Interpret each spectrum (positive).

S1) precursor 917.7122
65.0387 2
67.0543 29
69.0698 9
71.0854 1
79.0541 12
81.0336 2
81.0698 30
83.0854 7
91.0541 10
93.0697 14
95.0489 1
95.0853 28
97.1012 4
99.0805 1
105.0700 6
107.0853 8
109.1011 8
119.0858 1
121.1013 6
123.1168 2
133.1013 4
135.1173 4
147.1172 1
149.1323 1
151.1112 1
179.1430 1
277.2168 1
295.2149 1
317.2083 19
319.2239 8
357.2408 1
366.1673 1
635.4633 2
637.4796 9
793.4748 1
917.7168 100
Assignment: Low-mass fragments fit 133.1013 C10H13+, 123.1168 C9H15+, 121.1013 C9H13+, 109.1011 C8H13+, 107.0853 C8H11+, 105.0700 C8H9+, 97.1012 C7H13+, 95.0853 C7H11+, 93.0697 C7H9+, 91.0541 C7H7+, 83.0854 C6H11+, 81.0698 C6H9+, 81.0336 C5H5O+, 79.0541 C6H7+, 69.0698 C5H9+, 67.0543 C5H7+, 65.0387 C5H5+. Retention time: 299 s.

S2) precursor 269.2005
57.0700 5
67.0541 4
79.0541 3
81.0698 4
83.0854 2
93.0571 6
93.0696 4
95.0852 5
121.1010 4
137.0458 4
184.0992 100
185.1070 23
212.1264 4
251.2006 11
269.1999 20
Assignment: Likely 6PPD, CC(C)CC(C)Nc1ccc(Nc2ccccc2)cc1 (C18H24N2, [M+H]+). Retention time: 300 s.
Structure candidates for C18H24N2 [M+H]+, most likely first: 6PPD, CC(C)CC(C)Nc1ccc(Nc2ccccc2)cc1: 0.83; none of these: 0.17
Fragment ions: m/z 269.1999 C18H25N2+ precursor; m/z 185.1070 C12H13N2+; m/z 184.0992 C12H12N2+•; m/z 95.0852 C7H11+; m/z 93.0696 C7H9+; m/z 67.0541 C5H7+; m/z 57.0700 C4H9+ (piece *CC(C)C)

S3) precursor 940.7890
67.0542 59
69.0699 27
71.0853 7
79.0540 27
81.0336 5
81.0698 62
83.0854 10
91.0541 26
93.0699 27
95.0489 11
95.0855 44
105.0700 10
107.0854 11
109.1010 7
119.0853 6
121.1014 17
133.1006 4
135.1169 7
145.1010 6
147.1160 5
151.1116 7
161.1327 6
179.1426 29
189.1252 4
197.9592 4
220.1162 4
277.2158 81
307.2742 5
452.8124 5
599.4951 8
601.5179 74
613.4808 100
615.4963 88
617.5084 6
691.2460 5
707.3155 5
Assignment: Tentative composition C59H106NO7+. Retention time: 301 s.
Fragment ions: m/z 615.4963 C39H67O5+; m/z 613.4808 C39H65O5+; m/z 601.5179 C39H69O4+; m/z 277.2158 C18H29O2+; m/z 179.1426 C12H19O+; m/z 161.1327 C12H17+; m/z 151.1116 C10H15O+; m/z 147.1160 C11H15+; m/z 145.1010 C11H13+; m/z 135.1169 C10H15+; m/z 133.1006 C10H13+; m/z 121.1014 C9H13+; m/z 119.0853 C9H11+; m/z 109.1010 C8H13+; m/z 107.0854 C8H11+; m/z 105.0700 C8H9+; m/z 95.0855 C7H11+; m/z 95.0489 C6H7O+; m/z 93.0699 C7H9+; m/z 91.0541 C7H7+; m/z 83.0854 C6H11+; m/z 81.0698 C6H9+; m/z 81.0336 C5H5O+; m/z 79.0540 C6H7+; m/z 71.0853 C5H11+; m/z 69.0699 C5H9+; m/z 67.0542 C5H7+

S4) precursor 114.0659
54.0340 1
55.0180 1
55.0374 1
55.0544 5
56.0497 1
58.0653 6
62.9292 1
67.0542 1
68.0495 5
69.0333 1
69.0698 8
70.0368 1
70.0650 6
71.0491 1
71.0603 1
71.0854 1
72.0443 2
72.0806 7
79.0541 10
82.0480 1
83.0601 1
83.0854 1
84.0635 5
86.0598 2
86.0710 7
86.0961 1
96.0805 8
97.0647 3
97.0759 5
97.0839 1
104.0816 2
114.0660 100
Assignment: The ion is C4H8N3O+. Retention time: 302 s.

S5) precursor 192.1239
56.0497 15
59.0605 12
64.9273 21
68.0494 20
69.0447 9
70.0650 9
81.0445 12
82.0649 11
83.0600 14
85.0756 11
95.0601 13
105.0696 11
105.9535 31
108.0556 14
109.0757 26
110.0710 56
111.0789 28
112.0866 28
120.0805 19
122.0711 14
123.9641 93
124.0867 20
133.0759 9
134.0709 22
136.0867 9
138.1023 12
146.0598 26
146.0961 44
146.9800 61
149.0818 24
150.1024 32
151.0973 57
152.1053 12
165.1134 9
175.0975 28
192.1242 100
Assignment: Tentative composition C9H14N5+. Retention time: 303 s.
Fragment ions: m/z 192.1242 C9H14N5+ precursor; m/z 175.0975 C9H11N4+; m/z 165.1134 C8H13N4+; m/z 152.1053 C7H12N4+•; m/z 151.0973 C7H11N4+; m/z 150.1024 C8H12N3+; m/z 149.0818 C7H9N4+; m/z 138.1023 C7H12N3+; m/z 136.0867 C7H10N3+; m/z 134.0709 C7H8N3+; m/z 133.0759 C8H9N2+; m/z 124.0867 C6H10N3+; m/z 122.0711 C6H8N3+; m/z 112.0866 C5H10N3+; m/z 110.0710 C5H8N3+; m/z 109.0757 C6H9N2+; m/z 108.0556 C5H6N3+; m/z 95.0601 C5H7N2+; m/z 85.0756 C4H9N2+; m/z 83.0600 C4H7N2+; m/z 82.0649 C5H8N+; m/z 81.0445 C4H5N2+; m/z 70.0650 C4H8N+; m/z 69.0447 C3H5N2+; m/z 68.0494 C4H6N+; m/z 59.0605 C2H7N2+; m/z 56.0497 C3H6N+

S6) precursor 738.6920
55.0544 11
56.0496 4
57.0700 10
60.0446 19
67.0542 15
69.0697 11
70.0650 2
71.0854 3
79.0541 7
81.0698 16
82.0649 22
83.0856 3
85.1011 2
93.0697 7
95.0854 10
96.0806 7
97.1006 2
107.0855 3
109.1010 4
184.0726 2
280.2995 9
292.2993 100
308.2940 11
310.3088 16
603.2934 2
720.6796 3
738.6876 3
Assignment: Tentative composition C46H92NO5+. Retention time: 304 s.
Fragment ions: m/z 738.6876 C46H92NO5+ precursor; m/z 310.3088 C20H40NO+; m/z 308.2940 C20H38NO+; m/z 292.2993 C20H38N+; m/z 280.2995 C19H38N+; m/z 96.0806 C6H10N+; m/z 95.0854 C7H11+; m/z 93.0697 C7H9+; m/z 82.0649 C5H8N+; m/z 81.0698 C6H9+; m/z 79.0541 C6H7+; m/z 69.0697 C5H9+; m/z 67.0542 C5H7+; m/z 60.0446 C2H6NO+; m/z 57.0700 C4H9+; m/z 56.0496 C3H6N+; m/z 55.0544 C4H7+

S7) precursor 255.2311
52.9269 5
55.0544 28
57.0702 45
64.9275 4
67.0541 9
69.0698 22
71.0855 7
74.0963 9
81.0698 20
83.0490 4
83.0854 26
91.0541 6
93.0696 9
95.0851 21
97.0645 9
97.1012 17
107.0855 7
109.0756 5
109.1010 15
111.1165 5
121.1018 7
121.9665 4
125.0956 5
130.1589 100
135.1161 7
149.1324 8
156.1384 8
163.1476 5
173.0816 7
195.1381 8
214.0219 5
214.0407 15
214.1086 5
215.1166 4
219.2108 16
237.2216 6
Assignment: The ion is C16H31O2+. Retention time: 305 s.
Fragment ions: m/z 237.2216 C16H29O+; m/z 219.2108 C16H27+; m/z 135.1161 C10H15+; m/z 125.0956 C8H13O+; m/z 121.1018 C9H13+; m/z 111.1165 C8H15+; m/z 109.1010 C8H13+; m/z 107.0855 C8H11+; m/z 97.1012 C7H13+; m/z 97.0645 C6H9O+; m/z 95.0851 C7H11+; m/z 93.0696 C7H9+; m/z 91.0541 C7H7+; m/z 83.0854 C6H11+; m/z 83.0490 C5H7O+; m/z 81.0698 C6H9+; m/z 71.0855 C5H11+; m/z 69.0698 C5H9+; m/z 67.0541 C5H7+; m/z 57.0702 C4H9+; m/z 55.0544 C4H7+

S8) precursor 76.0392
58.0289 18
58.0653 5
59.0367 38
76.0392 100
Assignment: Ion C2H6NO2+, likely [M+H]+ of C2H5NO2; structure open. Retention time: 306 s.
Structure candidates for C2H5NO2 [M+H]+, most likely first: aci-nitroethane, CC=[N+]([O-])O: 0.22; Acetohydroxamic acid, CC(=O)NO: 0.11; N-hydroxy-N-methylformamide, CN(O)C=O: 0.04; N-methoxymethanimine oxide, C=[N+]([O-])OC: 0.03; none of these: 0.60
Fragment ions: m/z 76.0392 C2H6NO2+ precursor; m/z 58.0289 C2H4NO+

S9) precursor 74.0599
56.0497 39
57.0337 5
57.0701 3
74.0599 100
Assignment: Tentatively Aminoacetone, CC(=O)CN (C3H7NO, [M+H]+). Retention time: 308 s.
Structure candidates for C3H7NO [M+H]+, most likely first: Aminoacetone, CC(=O)CN: 0.52; none of these: 0.48
Fragment ions: m/z 74.0599 C3H8NO+ precursor; m/z 57.0337 C3H5O+; m/z 56.0497 C3H6N+

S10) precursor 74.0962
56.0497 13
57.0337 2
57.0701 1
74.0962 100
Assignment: Tentative composition C4H12N+. Retention time: 309 s.

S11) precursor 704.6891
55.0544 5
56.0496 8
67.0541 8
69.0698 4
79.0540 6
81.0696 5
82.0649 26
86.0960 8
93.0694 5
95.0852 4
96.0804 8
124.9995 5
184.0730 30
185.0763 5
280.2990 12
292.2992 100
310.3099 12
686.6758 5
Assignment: A weak lead: Cer 46:2;O2, C46H89NO3, [M+H]+. Retention time: 312 s.
Fragment ions: m/z 310.3099 C20H40NO+; m/z 292.2992 C20H38N+; m/z 280.2990 C19H38N+; m/z 96.0804 C6H10N+; m/z 95.0852 C7H11+; m/z 93.0694 C7H9+; m/z 86.0960 C5H12N+; m/z 82.0649 C5H8N+; m/z 81.0696 C6H9+; m/z 79.0540 C6H7+; m/z 69.0698 C5H9+; m/z 67.0541 C5H7+; m/z 56.0496 C3H6N+; m/z 55.0544 C4H7+

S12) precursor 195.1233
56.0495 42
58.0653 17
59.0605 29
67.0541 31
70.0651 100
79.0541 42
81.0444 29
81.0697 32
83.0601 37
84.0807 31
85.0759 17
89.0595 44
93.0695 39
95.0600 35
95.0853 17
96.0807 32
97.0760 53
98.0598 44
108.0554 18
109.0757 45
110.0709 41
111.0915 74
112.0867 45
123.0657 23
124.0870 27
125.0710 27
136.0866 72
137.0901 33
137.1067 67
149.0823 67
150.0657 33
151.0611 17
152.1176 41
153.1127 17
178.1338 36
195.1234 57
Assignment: Tentative composition C9H15N4O+. Another ion of the same compound would help confirm this. Retention time: 312 s.
Fragment ions: m/z 195.1234 C9H15N4O+ precursor; m/z 153.1127 C7H13N4+; m/z 152.1176 C8H14N3+; m/z 151.0611 C6H7N4O+; m/z 150.0657 C7H8N3O+; m/z 149.0823 C7H9N4+; m/z 137.1067 C8H13N2+; m/z 136.0866 C7H10N3+; m/z 125.0710 C6H9N2O+; m/z 124.0870 C6H10N3+; m/z 123.0657 C5H7N4+; m/z 112.0867 C5H10N3+; m/z 111.0915 C6H11N2+; m/z 110.0709 C5H8N3+; m/z 109.0757 C6H9N2+; m/z 108.0554 C5H6N3+; m/z 98.0598 C5H8NO+; m/z 97.0760 C5H9N2+; m/z 96.0807 C6H10N+; m/z 95.0853 C7H11+; m/z 95.0600 C5H7N2+; m/z 93.0695 C7H9+; m/z 85.0759 C4H9N2+; m/z 84.0807 C5H10N+; m/z 83.0601 C4H7N2+; m/z 81.0697 C6H9+; m/z 81.0444 C4H5N2+; m/z 79.0541 C6H7+; m/z 70.0651 C4H8N+; m/z 67.0541 C5H7+; m/z 59.0605 C2H7N2+; m/z 58.0653 C3H8N+; m/z 56.0495 C3H6N+

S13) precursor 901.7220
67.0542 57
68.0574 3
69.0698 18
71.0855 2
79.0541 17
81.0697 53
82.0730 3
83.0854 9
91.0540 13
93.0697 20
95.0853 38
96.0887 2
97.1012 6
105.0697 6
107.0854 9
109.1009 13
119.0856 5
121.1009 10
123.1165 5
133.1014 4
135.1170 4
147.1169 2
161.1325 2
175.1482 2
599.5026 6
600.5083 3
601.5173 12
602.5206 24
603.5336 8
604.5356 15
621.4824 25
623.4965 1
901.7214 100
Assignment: Tentative composition C57H98NaO6+. Retention time: 313 s.
Fragment ions: m/z 901.7214 C57H98NaO6+ precursor; m/z 621.4824 C39H66NaO4+; m/z 599.5026 C39H67O4+; m/z 135.1170 C10H15+; m/z 133.1014 C10H13+; m/z 123.1165 C9H15+; m/z 121.1009 C9H13+; m/z 119.0856 C9H11+; m/z 109.1009 C8H13+; m/z 107.0854 C8H11+; m/z 105.0697 C8H9+; m/z 97.1012 C7H13+; m/z 95.0853 C7H11+; m/z 93.0697 C7H9+; m/z 91.0540 C7H7+; m/z 83.0854 C6H11+; m/z 81.0697 C6H9+; m/z 79.0541 C6H7+; m/z 69.0698 C5H9+; m/z 67.0542 C5H7+

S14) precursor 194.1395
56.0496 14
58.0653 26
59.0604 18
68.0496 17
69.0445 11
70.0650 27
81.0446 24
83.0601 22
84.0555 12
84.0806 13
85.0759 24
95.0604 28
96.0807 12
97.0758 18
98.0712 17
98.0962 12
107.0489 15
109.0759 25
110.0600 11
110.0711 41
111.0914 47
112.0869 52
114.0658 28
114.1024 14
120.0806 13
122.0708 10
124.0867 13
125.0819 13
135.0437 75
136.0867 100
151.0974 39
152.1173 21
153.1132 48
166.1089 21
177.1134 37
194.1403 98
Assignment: Tentative composition C9H16N5+. Retention time: 314 s.
Fragment ions: m/z 194.1403 C9H16N5+ precursor; m/z 166.1089 C7H12N5+; m/z 153.1132 C7H13N4+; m/z 152.1173 C8H14N3+; m/z 151.0974 C7H11N4+; m/z 136.0867 C7H10N3+; m/z 125.0819 C5H9N4+; m/z 124.0867 C6H10N3+; m/z 122.0708 C6H8N3+; m/z 114.1024 C5H12N3+; m/z 112.0869 C5H10N3+; m/z 111.0914 C6H11N2+; m/z 110.0711 C5H8N3+; m/z 109.0759 C6H9N2+; m/z 98.0962 C6H12N+; m/z 98.0712 C4H8N3+; m/z 97.0758 C5H9N2+; m/z 96.0807 C6H10N+; m/z 95.0604 C5H7N2+; m/z 85.0759 C4H9N2+; m/z 84.0806 C5H10N+; m/z 84.0555 C3H6N3+; m/z 83.0601 C4H7N2+; m/z 81.0446 C4H5N2+; m/z 70.0650 C4H8N+; m/z 69.0445 C3H5N2+; m/z 68.0496 C4H6N+; m/z 59.0604 C2H7N2+; m/z 58.0653 C3H8N+; m/z 56.0496 C3H6N+

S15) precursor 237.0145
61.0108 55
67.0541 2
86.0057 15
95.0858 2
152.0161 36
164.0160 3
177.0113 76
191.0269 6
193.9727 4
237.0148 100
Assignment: Tentatively 2-(4,5-dihydro-1,3-thiazol-2-yl)-1,3-benzothiazol-6-ol, Oc1ccc2nc(C3=NCCS3)sc2c1 (C10H8N2OS2, [M+H]+). Retention time: 314 s.
Structure candidates for C10H8N2OS2 [M+H]+, most likely first: 2-(4,5-dihydro-1,3-thiazol-2-yl)-1,3-benzothiazol-6-ol, Oc1ccc2nc(C3=NCCS3)sc2c1: 0.54; none of these: 0.46
Fragment ions: m/z 237.0148 C10H9N2OS2+ precursor; m/z 191.0269 C9H7N2OS+; m/z 177.0113 C8H5N2OS+; m/z 152.0161 C7H6NOS+; m/z 86.0057 C3H4NS+; m/z 61.0108 C2H5S+

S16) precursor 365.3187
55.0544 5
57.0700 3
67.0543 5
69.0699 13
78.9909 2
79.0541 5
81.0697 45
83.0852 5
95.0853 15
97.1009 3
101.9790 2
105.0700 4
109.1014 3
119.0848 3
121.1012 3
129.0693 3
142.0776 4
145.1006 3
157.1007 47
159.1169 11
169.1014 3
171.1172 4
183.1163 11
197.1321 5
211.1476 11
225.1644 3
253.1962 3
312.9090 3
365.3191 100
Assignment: Ion C27H41+, likely [M+H-2H2O]+ of C27H44O2; structure open. Retention time: 315 s.
Fragment ions: m/z 365.3191 C27H41+ precursor; m/z 211.1476 C16H19+; m/z 197.1321 C15H17+; m/z 183.1163 C14H15+; m/z 171.1172 C13H15+; m/z 169.1014 C13H13+; m/z 159.1169 C12H15+; m/z 157.1007 C12H13+; m/z 145.1006 C11H13+; m/z 129.0693 C10H9+; m/z 121.1012 C9H13+; m/z 119.0848 C9H11+; m/z 109.1014 C8H13+; m/z 105.0700 C8H9+; m/z 97.1009 C7H13+; m/z 95.0853 C7H11+; m/z 83.0852 C6H11+; m/z 81.0697 C6H9+; m/z 79.0541 C6H7+; m/z 69.0699 C5H9+; m/z 67.0543 C5H7+; m/z 57.0700 C4H9+; m/z 55.0544 C4H7+

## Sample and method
Organism or sample type: Mus musculus
Acquired on: Q Exactive
Preparation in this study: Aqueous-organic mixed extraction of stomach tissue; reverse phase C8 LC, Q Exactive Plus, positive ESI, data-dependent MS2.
Health: uninfected
Stomach position: right
Time: 89 days
Method: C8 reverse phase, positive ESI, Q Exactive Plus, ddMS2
Material: stomach tissue
Study: Mice GIMap Stomach Positive
